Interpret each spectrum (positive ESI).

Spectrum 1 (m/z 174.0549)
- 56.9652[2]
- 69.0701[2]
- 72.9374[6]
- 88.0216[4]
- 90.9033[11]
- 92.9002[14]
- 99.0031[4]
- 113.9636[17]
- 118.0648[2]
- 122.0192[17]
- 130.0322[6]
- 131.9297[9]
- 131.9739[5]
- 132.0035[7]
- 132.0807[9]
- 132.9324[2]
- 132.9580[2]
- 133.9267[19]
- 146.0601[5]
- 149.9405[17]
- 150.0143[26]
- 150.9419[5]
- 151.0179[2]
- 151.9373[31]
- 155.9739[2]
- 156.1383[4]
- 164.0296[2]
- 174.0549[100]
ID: Ion formula probably C10H8NO2+. The call may need more than this one scan. Some main peaks are unassigned, so the spectrum may be mixed. It comes off at 1.9 min.

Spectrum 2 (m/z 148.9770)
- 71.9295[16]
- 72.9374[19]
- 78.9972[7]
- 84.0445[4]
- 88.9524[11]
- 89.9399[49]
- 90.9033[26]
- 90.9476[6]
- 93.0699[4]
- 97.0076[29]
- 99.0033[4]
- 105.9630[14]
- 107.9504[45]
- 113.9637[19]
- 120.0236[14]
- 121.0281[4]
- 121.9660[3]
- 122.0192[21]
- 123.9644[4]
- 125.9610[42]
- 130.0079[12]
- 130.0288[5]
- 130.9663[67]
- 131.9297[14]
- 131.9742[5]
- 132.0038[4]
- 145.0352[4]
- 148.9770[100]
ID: Likely inorganic or metal-containing ion. (p = 0.80). It comes off at 1.9 min.

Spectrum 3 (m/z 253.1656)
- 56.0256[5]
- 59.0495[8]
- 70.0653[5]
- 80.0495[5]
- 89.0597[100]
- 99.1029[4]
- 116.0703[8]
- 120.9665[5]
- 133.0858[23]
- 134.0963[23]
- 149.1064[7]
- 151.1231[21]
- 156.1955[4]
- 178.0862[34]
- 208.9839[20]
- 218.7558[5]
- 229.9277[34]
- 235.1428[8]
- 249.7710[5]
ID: Ion formula probably C11H25O6+. This scan alone may not settle the call. It comes off at 1.9 min.

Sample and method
Species: Mus musculus
Mass spectrometer: Q Exactive
Study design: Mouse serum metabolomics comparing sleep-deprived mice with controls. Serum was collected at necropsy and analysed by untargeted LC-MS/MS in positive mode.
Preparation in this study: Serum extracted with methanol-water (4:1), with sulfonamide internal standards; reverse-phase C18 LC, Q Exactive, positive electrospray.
This injection: extract: methanol-water (4:1); material: serum; treatment: control (no sleep deprivation); strain: C57BL/6N; method: C18 reverse phase, positive mode, Q Exactive; health: healthy
Study: ONR Primary - plasma
Tags: sleep, GNPS, plasma, metabolomics
Repository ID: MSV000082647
